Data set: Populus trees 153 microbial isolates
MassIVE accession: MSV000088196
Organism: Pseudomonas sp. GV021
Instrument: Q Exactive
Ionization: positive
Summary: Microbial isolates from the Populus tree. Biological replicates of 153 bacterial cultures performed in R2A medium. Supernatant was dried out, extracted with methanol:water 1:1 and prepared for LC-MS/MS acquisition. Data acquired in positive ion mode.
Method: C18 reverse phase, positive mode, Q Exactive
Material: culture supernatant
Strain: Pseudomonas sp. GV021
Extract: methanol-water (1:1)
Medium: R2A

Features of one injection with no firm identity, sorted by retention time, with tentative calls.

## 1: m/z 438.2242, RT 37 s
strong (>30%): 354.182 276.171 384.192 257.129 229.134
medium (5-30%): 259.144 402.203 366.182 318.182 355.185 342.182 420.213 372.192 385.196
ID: Ion C21H32N3O7+, likely [M+H]+ of C21H31N3O7; structure open.
Peak formulas, by exact mass: 420.213 C21H30N3O6+ (H2O lost); 402.203 C21H28N3O5+ (2 H2O lost); 384.192 C21H26N3O4+ (3 H2O lost); 372.192 C20H26N3O4+ (CH6O3 lost); 366.182 C21H24N3O3+ (H8O4 lost); 354.182 C20H24N3O3+ (CH8O4 lost); 342.182 C19H24N3O3+ (C2H8O4 lost); 318.182 C17H24N3O3+; 276.171 C15H22N3O2+; 259.144 C15H19N2O2+; 257.129 C15H17N2O2+; 229.134 C14H17N2O+

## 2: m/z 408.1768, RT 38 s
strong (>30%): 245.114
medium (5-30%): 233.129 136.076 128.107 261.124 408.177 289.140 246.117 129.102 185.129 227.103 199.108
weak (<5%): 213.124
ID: [M+H]+ of C19H25N3O7; a weak lead is Tyr-Pro-Glu, NC(Cc1ccc(O)cc1)C(=O)N1CCCC1C(=O)NC(CCC(=O)O)C(=O)O or something close to it.
Peak formulas, by exact mass: 408.177 C19H26N3O7+ precursor; 289.140 C12H21N2O6+; 261.124 C14H17N2O3+; 245.114 C10H17N2O5+; 233.129 C13H17N2O2+; 227.103 C10H15N2O4+; 213.124 C10H17N2O3+; 199.108 C9H15N2O3+; 185.129 C9H17N2O2+; 136.076 C8H10NO+; 128.107 C7H14NO+
Candidates for C19H25N3O7 [M+H]+, with the chance of each: Tyr-Pro-Glu, NC(Cc1ccc(O)cc1)C(=O)N1CCCC1C(=O)NC(CCC(=O)O)C(=O)O, p=0.34; not listed, p=0.66

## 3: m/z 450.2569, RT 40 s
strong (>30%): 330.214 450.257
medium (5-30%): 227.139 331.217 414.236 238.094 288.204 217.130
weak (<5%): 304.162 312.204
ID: Unassigned.

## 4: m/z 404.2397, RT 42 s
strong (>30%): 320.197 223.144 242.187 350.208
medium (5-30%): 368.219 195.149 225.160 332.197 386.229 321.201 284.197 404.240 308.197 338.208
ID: Ion C18H34N3O7+, likely [M+H]+ of C18H33N3O7; structure open.
Peak formulas, by exact mass: 404.240 C18H34N3O7+ precursor; 386.229 C18H32N3O6+ (H2O lost); 368.219 C18H30N3O5+ (2 H2O lost); 350.208 C18H28N3O4+ (3 H2O lost); 338.208 C17H28N3O4+ (CH6O3 lost); 332.197 C18H26N3O3+ (H8O4 lost); 320.197 C17H26N3O3+ (CH8O4 lost); 308.197 C16H26N3O3+ (C2H8O4 lost); 284.197 C14H26N3O3+; 242.187 C12H24N3O2+; 225.160 C12H21N2O2+; 223.144 C12H19N2O2+; 195.149 C11H19N2O+

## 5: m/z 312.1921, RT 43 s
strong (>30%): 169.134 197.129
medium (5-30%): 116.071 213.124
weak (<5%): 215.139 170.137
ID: [M+H]+ of C15H25N3O4; a weak lead is Pro-Val-Pro, CC(C)C(NC(=O)C1CCCN1)C(=O)N1CCCC1C(=O)O or something close to it. Class: Carboxylic acids and derivatives.
Peak formulas, by exact mass: 215.139 C10H19N2O3+ (C5H7NO lost); 213.124 C10H17N2O3+ (C5H9NO lost); 197.129 C10H17N2O2+; 169.134 C9H17N2O+; 116.071 C5H10NO2+
Candidates for C15H25N3O4 [M+H]+, with the chance of each: Pro-Val-Pro, CC(C)C(NC(=O)C1CCCN1)C(=O)N1CCCC1C(=O)O, p=0.42; Val-pro-pro, CC(C)C(N)C(=O)N1CCCC1C(=O)N1CCCC1C(=O)O, p=0.11; not listed, p=0.47

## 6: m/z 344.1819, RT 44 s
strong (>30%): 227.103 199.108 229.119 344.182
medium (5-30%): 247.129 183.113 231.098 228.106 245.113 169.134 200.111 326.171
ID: [M+H]+ of C15H25N3O6; a weak lead is Pro-Glu-Val, CC(C)C(NC(=O)C(CCC(=O)O)NC(=O)C1CCCN1)C(=O)O or something close to it.
Peak formulas, by exact mass: 344.182 C15H26N3O6+ precursor; 326.171 C15H24N3O5+ (H2O lost); 247.129 C10H19N2O5+ (C5H7NO lost); 245.113 C10H17N2O5+ (C5H9NO lost); 231.098 C9H15N2O5+; 229.119 C10H17N2O4+; 227.103 C10H15N2O4+; 199.108 C9H15N2O3+; 183.113 C9H15N2O2+; 169.134 C9H17N2O+
Candidates for C15H25N3O6 [M+H]+, with the chance of each: Pro-Glu-Val, CC(C)C(NC(=O)C(CCC(=O)O)NC(=O)C1CCCN1)C(=O)O, p=0.63; not listed, p=0.37

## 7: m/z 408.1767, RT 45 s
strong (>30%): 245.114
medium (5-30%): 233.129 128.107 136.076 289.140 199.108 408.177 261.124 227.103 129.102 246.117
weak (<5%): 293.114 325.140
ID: [M+H]+ of C19H25N3O7; a weak lead is Tyr-Pro-Glu, NC(Cc1ccc(O)cc1)C(=O)N1CCCC1C(=O)NC(CCC(=O)O)C(=O)O or something close to it.
Peak formulas, by exact mass: 408.177 C19H26N3O7+ precursor; 325.140 C15H21N2O6+ (C4H5NO lost); 293.114 C14H17N2O5+; 289.140 C12H21N2O6+; 261.124 C14H17N2O3+; 245.114 C10H17N2O5+; 233.129 C13H17N2O2+; 227.103 C10H15N2O4+; 199.108 C9H15N2O3+; 136.076 C8H10NO+; 128.107 C7H14NO+
Candidates for C19H25N3O7 [M+H]+, with the chance of each: Tyr-Pro-Glu, NC(Cc1ccc(O)cc1)C(=O)N1CCCC1C(=O)NC(CCC(=O)O)C(=O)O, p=0.34; not listed, p=0.66

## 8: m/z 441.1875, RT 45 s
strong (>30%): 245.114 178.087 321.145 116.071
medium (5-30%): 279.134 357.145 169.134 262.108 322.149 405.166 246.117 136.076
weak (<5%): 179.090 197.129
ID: Ion C20H29N2O9+, likely [M+H]+ of C20H28N2O9; structure open. This scan alone may not settle the call.
Peak formulas, by exact mass: 405.166 C20H25N2O7+ (2 H2O lost); 357.145 C19H21N2O5+ (CH8O4 lost); 321.145 C16H21N2O5+; 279.134 C14H19N2O4+; 262.108 C14H16NO4+; 245.114 C10H17N2O5+; 197.129 C10H17N2O2+; 178.087 C10H12NO2+; 169.134 C9H17N2O+; 136.076 C8H10NO+; 116.071 C5H10NO2+

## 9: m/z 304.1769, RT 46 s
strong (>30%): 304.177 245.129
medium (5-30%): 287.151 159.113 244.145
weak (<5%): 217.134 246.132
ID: [M+H]+ of C15H21N5O2; a weak lead is N=C(N)NCCCC1NC(=O)C(Cc2ccccc2)NC1=O or something close to it. Class: Carboxylic acids and derivatives.
Peak formulas, by exact mass: 304.177 C15H22N5O2+ precursor; 287.151 C15H19N4O2+ (NH3 lost); 245.129 C14H17N2O2+ (CH5N3 lost); 244.145 C14H18N3O+ (CH4N2O lost); 217.134 C13H17N2O+ (C2H5N3O lost); 159.113 C7H15N2O2+
Candidates for C15H21N5O2 [M+H]+, with the chance of each: N=C(N)NCCCC1NC(=O)C(Cc2ccccc2)NC1=O, p=0.64; not listed, p=0.36

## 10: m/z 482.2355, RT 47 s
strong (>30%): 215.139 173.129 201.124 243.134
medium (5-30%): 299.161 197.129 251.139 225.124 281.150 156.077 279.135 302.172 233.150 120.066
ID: Tentative composition C19H36N3O11+.
Peak formulas, by exact mass: 302.172 C13H24N3O5+; 299.161 C14H23N2O5+; 251.139 C13H19N2O3+; 243.134 C11H19N2O4+; 233.150 C10H21N2O4+; 225.124 C11H17N2O3+; 215.139 C10H19N2O3+; 201.124 C9H17N2O3+; 197.129 C10H17N2O2+; 173.129 C8H17N2O2+; 156.077 C6H10N3O2+

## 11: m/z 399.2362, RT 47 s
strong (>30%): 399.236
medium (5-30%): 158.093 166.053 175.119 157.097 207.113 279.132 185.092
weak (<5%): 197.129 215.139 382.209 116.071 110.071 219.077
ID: Ion C17H31N6O5+, likely [M+H]+ of C17H30N6O5; structure open. This scan alone may not settle the call.
Peak formulas, by exact mass: 399.236 C17H31N6O5+ precursor; 382.209 C17H28N5O5+ (NH3 lost); 279.132 C12H17N5O3+•; 219.077 C11H11N2O3+; 215.139 C10H19N2O3+; 207.113 C11H15N2O2+; 197.129 C10H17N2O2+; 185.092 C8H13N2O3+; 175.119 C6H15N4O2+; 166.053 C11H6N2+•; 158.093 C6H12N3O2+; 157.097 C7H13N2O2+; 116.071 C5H10NO2+; 110.071 C5H8N3+

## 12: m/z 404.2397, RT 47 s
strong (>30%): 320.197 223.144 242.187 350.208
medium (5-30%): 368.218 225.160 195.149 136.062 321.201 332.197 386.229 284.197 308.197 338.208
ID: Ion C18H34N3O7+, likely [M+H]+ of C18H33N3O7; structure open.
Peak formulas, by exact mass: 386.229 C18H32N3O6+ (H2O lost); 368.218 C18H30N3O5+ (2 H2O lost); 350.208 C18H28N3O4+ (3 H2O lost); 338.208 C17H28N3O4+ (CH6O3 lost); 332.197 C18H26N3O3+ (H8O4 lost); 320.197 C17H26N3O3+ (CH8O4 lost); 308.197 C16H26N3O3+ (C2H8O4 lost); 284.197 C14H26N3O3+; 242.187 C12H24N3O2+; 225.160 C12H21N2O2+; 223.144 C12H19N2O2+; 195.149 C11H19N2O+

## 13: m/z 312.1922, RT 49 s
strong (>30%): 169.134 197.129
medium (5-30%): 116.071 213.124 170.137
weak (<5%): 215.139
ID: [M+H]+ of C15H25N3O4; a weak lead is Pro-Val-Pro, CC(C)C(NC(=O)C1CCCN1)C(=O)N1CCCC1C(=O)O or something close to it. Class: Carboxylic acids and derivatives.
Peak formulas, by exact mass: 215.139 C10H19N2O3+ (C5H7NO lost); 213.124 C10H17N2O3+ (C5H9NO lost); 197.129 C10H17N2O2+; 169.134 C9H17N2O+; 116.071 C5H10NO2+
Candidates for C15H25N3O4 [M+H]+, with the chance of each: Pro-Val-Pro, CC(C)C(NC(=O)C1CCCN1)C(=O)N1CCCC1C(=O)O, p=0.42; Val-pro-pro, CC(C)C(N)C(=O)N1CCCC1C(=O)N1CCCC1C(=O)O, p=0.11; not listed, p=0.47

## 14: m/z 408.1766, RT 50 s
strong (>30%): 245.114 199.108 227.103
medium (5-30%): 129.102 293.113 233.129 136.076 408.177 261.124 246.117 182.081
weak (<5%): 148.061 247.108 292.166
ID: [M+H]+ of C19H25N3O7; a weak lead is Pro-Glu-Tyr, O=C(O)CCC(NC(=O)C1CCCN1)C(=O)NC(Cc1ccc(O)cc1)C(=O)O or something close to it.
Peak formulas, by exact mass: 408.177 C19H26N3O7+ precursor; 293.113 C14H17N2O5+; 292.166 C15H22N3O3+; 261.124 C14H17N2O3+; 247.108 C13H15N2O3+; 245.114 C10H17N2O5+; 233.129 C13H17N2O2+; 227.103 C10H15N2O4+; 199.108 C9H15N2O3+; 182.081 C9H12NO3+; 148.061 C5H10NO4+; 136.076 C8H10NO+
Candidates for C19H25N3O7 [M+H]+, with the chance of each: Pro-Glu-Tyr, O=C(O)CCC(NC(=O)C1CCCN1)C(=O)NC(Cc1ccc(O)cc1)C(=O)O, p=0.30; not listed, p=0.70

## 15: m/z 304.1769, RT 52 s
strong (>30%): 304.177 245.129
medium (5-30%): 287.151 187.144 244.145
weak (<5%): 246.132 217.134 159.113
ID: [M+H]+ of C15H21N5O2; a weak lead is N=C(N)NCCCC1NC(=O)C(Cc2ccccc2)NC1=O or something close to it. Class: Carboxylic acids and derivatives.
Peak formulas, by exact mass: 304.177 C15H22N5O2+ precursor; 287.151 C15H19N4O2+ (NH3 lost); 245.129 C14H17N2O2+ (CH5N3 lost); 244.145 C14H18N3O+ (CH4N2O lost); 217.134 C13H17N2O+ (C2H5N3O lost); 187.144 C9H19N2O2+; 159.113 C7H15N2O2+
Candidates for C15H21N5O2 [M+H]+, with the chance of each: N=C(N)NCCCC1NC(=O)C(Cc2ccccc2)NC1=O, p=0.65; not listed, p=0.35

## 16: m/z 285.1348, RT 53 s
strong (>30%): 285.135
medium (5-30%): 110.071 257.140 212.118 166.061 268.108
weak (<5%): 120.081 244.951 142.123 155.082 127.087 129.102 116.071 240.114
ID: [M+H]+ of C15H16N4O2; a weak lead is CYCLO(-HIS-PHE), O=C1NC(Cc2cnc[nH]2)C(=O)NC1Cc1ccccc1 or something close to it. Class: Carboxylic acids and derivatives.
Peak formulas, by exact mass: 285.135 C15H17N4O2+ precursor; 268.108 C15H14N3O2+ (NH3 lost); 257.140 C14H17N4O+ (CO lost); 240.114 C14H14N3O+ (CH3NO lost); 212.118 C13H14N3+ (C2H3NO2 lost); 166.061 C7H8N3O2+; 155.082 C7H11N2O2+; 127.087 C6H11N2O+; 116.071 C5H10NO2+; 110.071 C5H8N3+
Candidates, with the chance of each: CYCLO(-HIS-PHE), O=C1NC(Cc2cnc[nH]2)C(=O)NC1Cc1ccccc1 as [M+H]+, p=0.63; Phe-his, NC(Cc1ccccc1)C(=O)NC(Cc1cnc[nH]1)C(=O)O as [M+H-H2O]+, p=0.07; not listed, p=0.30

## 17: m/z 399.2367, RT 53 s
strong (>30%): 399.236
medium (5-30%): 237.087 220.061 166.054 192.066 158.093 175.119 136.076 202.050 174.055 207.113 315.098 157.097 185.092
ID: Ion C17H31N6O5+, likely [M+H]+ of C17H30N6O5; structure open. This scan alone may not settle the call.
Peak formulas, by exact mass: 399.236 C17H31N6O5+ precursor; 237.087 C11H13N2O4+; 207.113 C11H15N2O2+; 202.050 C11H8NO3+; 192.066 C10H10NO3+; 185.092 C8H13N2O3+; 175.119 C6H15N4O2+; 174.055 C10H8NO2+; 166.054 C11H6N2+•; 158.093 C6H12N3O2+; 157.097 C7H13N2O2+; 136.076 C8H10NO+

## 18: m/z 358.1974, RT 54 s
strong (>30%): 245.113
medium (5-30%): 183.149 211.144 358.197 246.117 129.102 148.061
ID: [M+H]+ of C16H27N3O6; a weak lead is Ile-Pro-Glu, CCC(C)C(N)C(=O)N1CCCC1C(=O)NC(CCC(=O)O)C(=O)O or something close to it.
Peak formulas, by exact mass: 358.197 C16H28N3O6+ precursor; 245.113 C10H17N2O5+; 211.144 C11H19N2O2+; 183.149 C10H19N2O+; 148.061 C5H10NO4+
Candidates for C16H27N3O6 [M+H]+, with the chance of each: Ile-Pro-Glu, CCC(C)C(N)C(=O)N1CCCC1C(=O)NC(CCC(=O)O)C(=O)O, p=0.16; Leu-Pro-Glu, CC(C)CC(N)C(=O)N1CCCC1C(=O)NC(CCC(=O)O)C(=O)O, p=0.10; not listed, p=0.74

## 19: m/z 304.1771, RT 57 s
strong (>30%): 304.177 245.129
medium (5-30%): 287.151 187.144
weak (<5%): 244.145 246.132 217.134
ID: [M+H]+ of C15H21N5O2; a weak lead is N=C(N)NCCCC1NC(=O)C(Cc2ccccc2)NC1=O or something close to it. Class: Carboxylic acids and derivatives.
Peak formulas, by exact mass: 304.177 C15H22N5O2+ precursor; 287.151 C15H19N4O2+ (NH3 lost); 245.129 C14H17N2O2+ (CH5N3 lost); 244.145 C14H18N3O+ (CH4N2O lost); 217.134 C13H17N2O+ (C2H5N3O lost); 187.144 C9H19N2O2+
Candidates for C15H21N5O2 [M+H]+, with the chance of each: N=C(N)NCCCC1NC(=O)C(Cc2ccccc2)NC1=O, p=0.65; not listed, p=0.35

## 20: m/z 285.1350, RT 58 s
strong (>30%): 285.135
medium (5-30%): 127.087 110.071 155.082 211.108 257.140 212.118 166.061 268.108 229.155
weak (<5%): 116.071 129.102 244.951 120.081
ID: Tentative composition C15H17N4O2+.
Peak formulas, by exact mass: 285.135 C15H17N4O2+ precursor; 268.108 C15H14N3O2+ (NH3 lost); 257.140 C14H17N4O+ (CO lost); 212.118 C13H14N3+ (C2H3NO2 lost); 166.061 C7H8N3O2+; 155.082 C7H11N2O2+; 127.087 C6H11N2O+; 116.071 C5H10NO2+; 110.071 C5H8N3+
Candidates, with the chance of each: CYCLO(-HIS-PHE), O=C1NC(Cc2cnc[nH]2)C(=O)NC1Cc1ccccc1 as [M+H]+, p=0.27; Phe-his, NC(Cc1ccccc1)C(=O)NC(Cc1cnc[nH]1)C(=O)O as [M+H-H2O]+, p=0.09; not listed, p=0.64

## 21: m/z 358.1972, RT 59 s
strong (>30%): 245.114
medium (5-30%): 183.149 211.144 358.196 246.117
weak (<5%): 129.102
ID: [M+H]+ of C16H27N3O6; a weak lead is Ile-Pro-Glu, CCC(C)C(N)C(=O)N1CCCC1C(=O)NC(CCC(=O)O)C(=O)O or something close to it.
Peak formulas, by exact mass: 358.196 C16H28N3O6+ precursor; 245.114 C10H17N2O5+; 211.144 C11H19N2O2+; 183.149 C10H19N2O+
Candidates for C16H27N3O6 [M+H]+, with the chance of each: Ile-Pro-Glu, CCC(C)C(N)C(=O)N1CCCC1C(=O)NC(CCC(=O)O)C(=O)O, p=0.16; Leu-Pro-Glu, CC(C)CC(N)C(=O)N1CCCC1C(=O)NC(CCC(=O)O)C(=O)O, p=0.10; not listed, p=0.74

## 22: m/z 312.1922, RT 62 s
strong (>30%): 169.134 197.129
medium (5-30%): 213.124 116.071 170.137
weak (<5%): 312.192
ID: [M+H]+ of C15H25N3O4; a weak lead is Pro-Val-Pro, CC(C)C(NC(=O)C1CCCN1)C(=O)N1CCCC1C(=O)O or something close to it.
Peak formulas, by exact mass: 312.192 C15H26N3O4+ precursor; 213.124 C10H17N2O3+ (C5H9NO lost); 197.129 C10H17N2O2+; 169.134 C9H17N2O+; 116.071 C5H10NO2+
Candidates for C15H25N3O4 [M+H]+, with the chance of each: Pro-Val-Pro, CC(C)C(NC(=O)C1CCCN1)C(=O)N1CCCC1C(=O)O, p=0.42; Val-pro-pro, CC(C)C(N)C(=O)N1CCCC1C(=O)N1CCCC1C(=O)O, p=0.11; not listed, p=0.47

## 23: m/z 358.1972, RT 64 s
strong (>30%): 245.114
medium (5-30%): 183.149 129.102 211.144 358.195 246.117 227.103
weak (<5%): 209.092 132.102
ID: [M+H]+ of C16H27N3O6; a weak lead is Ile-Pro-Glu, CCC(C)C(N)C(=O)N1CCCC1C(=O)NC(CCC(=O)O)C(=O)O or something close to it.
Peak formulas, by exact mass: 358.195 C16H28N3O6+ precursor; 245.114 C10H17N2O5+; 227.103 C10H15N2O4+; 211.144 C11H19N2O2+; 209.092 C10H13N2O3+; 183.149 C10H19N2O+; 132.102 C6H14NO2+
Candidates for C16H27N3O6 [M+H]+, with the chance of each: Ile-Pro-Glu, CCC(C)C(N)C(=O)N1CCCC1C(=O)NC(CCC(=O)O)C(=O)O, p=0.16; Leu-Pro-Glu, CC(C)CC(N)C(=O)N1CCCC1C(=O)NC(CCC(=O)O)C(=O)O, p=0.10; not listed, p=0.74

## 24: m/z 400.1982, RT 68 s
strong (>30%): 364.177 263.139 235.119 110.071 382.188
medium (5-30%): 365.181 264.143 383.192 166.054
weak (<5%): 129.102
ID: [M+H]+ of C20H25N5O4; a weak lead is NC(Cc1cnc[nH]1)C(=O)N1CCCC1C(=O)NC(Cc1ccccc1)C(=O)O or something close to it. Class: Polypeptides.
Peak formulas, by exact mass: 382.188 C20H24N5O3+ (H2O lost); 364.177 C20H22N5O2+ (2 H2O lost); 263.139 C14H19N2O3+; 235.119 C11H15N4O2+; 110.071 C5H8N3+
Candidates for C20H25N5O4 [M+H]+, with the chance of each: NC(Cc1cnc[nH]1)C(=O)N1CCCC1C(=O)NC(Cc1ccccc1)C(=O)O, p=0.63; not listed, p=0.37

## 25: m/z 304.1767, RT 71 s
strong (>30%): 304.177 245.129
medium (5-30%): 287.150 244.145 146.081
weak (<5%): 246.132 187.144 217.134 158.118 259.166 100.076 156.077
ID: [M+H]+ of C15H21N5O2; a weak lead is N=C(N)NCCCC1NC(=O)C(Cc2ccccc2)NC1=O or something close to it. Class: Carboxylic acids and derivatives.
Peak formulas, by exact mass: 304.177 C15H22N5O2+ precursor; 287.150 C15H19N4O2+ (NH3 lost); 245.129 C14H17N2O2+ (CH5N3 lost); 244.145 C14H18N3O+ (CH4N2O lost); 217.134 C13H17N2O+ (C2H5N3O lost); 187.144 C9H19N2O2+; 158.118 C8H16NO2+; 156.077 C6H10N3O2+; 100.076 C5H10NO+
Candidates for C15H21N5O2 [M+H]+, with the chance of each: N=C(N)NCCCC1NC(=O)C(Cc2ccccc2)NC1=O, p=0.65; not listed, p=0.35

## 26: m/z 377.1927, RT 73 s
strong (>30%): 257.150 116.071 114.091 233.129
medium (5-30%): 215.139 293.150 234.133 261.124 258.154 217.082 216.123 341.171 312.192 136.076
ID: Tentative composition C16H29N2O8+. This scan alone may not settle the call.
Peak formulas, by exact mass: 341.171 C16H25N2O6+ (2 H2O lost); 293.150 C15H21N2O4+ (CH8O4 lost); 261.124 C14H17N2O3+; 257.150 C12H21N2O4+; 233.129 C13H17N2O2+; 217.082 C8H13N2O5+; 216.123 C10H18NO4+; 215.139 C10H19N2O3+; 136.076 C8H10NO+; 116.071 C5H10NO2+; 114.091 C6H12NO+

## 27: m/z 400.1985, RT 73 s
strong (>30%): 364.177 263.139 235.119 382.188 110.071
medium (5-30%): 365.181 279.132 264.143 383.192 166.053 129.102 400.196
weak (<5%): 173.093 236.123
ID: [M+H]+ of C20H25N5O4; a weak lead is NC(Cc1cnc[nH]1)C(=O)N1CCCC1C(=O)NC(Cc1ccccc1)C(=O)O or something close to it.
Peak formulas, by exact mass: 400.196 C20H26N5O4+ precursor; 382.188 C20H24N5O3+ (H2O lost); 364.177 C20H22N5O2+ (2 H2O lost); 279.132 C12H17N5O3+•; 263.139 C14H19N2O3+; 235.119 C11H15N4O2+; 173.093 C7H13N2O3+; 110.071 C5H8N3+
Candidates for C20H25N5O4 [M+H]+, with the chance of each: NC(Cc1cnc[nH]1)C(=O)N1CCCC1C(=O)NC(Cc1ccccc1)C(=O)O, p=0.62; not listed, p=0.38

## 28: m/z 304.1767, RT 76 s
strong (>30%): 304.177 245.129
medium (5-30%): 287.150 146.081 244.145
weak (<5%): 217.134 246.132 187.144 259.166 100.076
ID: [M+H]+ of C15H21N5O2; a weak lead is N=C(N)NCCCC1NC(=O)C(Cc2ccccc2)NC1=O or something close to it. Class: Carboxylic acids and derivatives.
Peak formulas, by exact mass: 304.177 C15H22N5O2+ precursor; 287.150 C15H19N4O2+ (NH3 lost); 245.129 C14H17N2O2+ (CH5N3 lost); 244.145 C14H18N3O+ (CH4N2O lost); 217.134 C13H17N2O+ (C2H5N3O lost); 187.144 C9H19N2O2+; 100.076 C5H10NO+
Candidates for C15H21N5O2 [M+H]+, with the chance of each: N=C(N)NCCCC1NC(=O)C(Cc2ccccc2)NC1=O, p=0.65; not listed, p=0.35

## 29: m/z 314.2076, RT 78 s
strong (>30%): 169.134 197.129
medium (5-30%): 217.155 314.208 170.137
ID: [M+H]+ of C15H27N3O4; probably Pro-Val-Val, CC(C)C(NC(=O)C(NC(=O)C1CCCN1)C(C)C)C(=O)O or a near isomer. Class: Polypeptides.
Peak formulas, by exact mass: 314.208 C15H28N3O4+ precursor; 217.155 C10H21N2O3+ (C5H7NO lost); 197.129 C10H17N2O2+; 169.134 C9H17N2O+
Candidates for C15H27N3O4 [M+H]+, with the chance of each: Pro-Val-Val, CC(C)C(NC(=O)C(NC(=O)C1CCCN1)C(C)C)C(=O)O, p=0.79; not listed, p=0.21
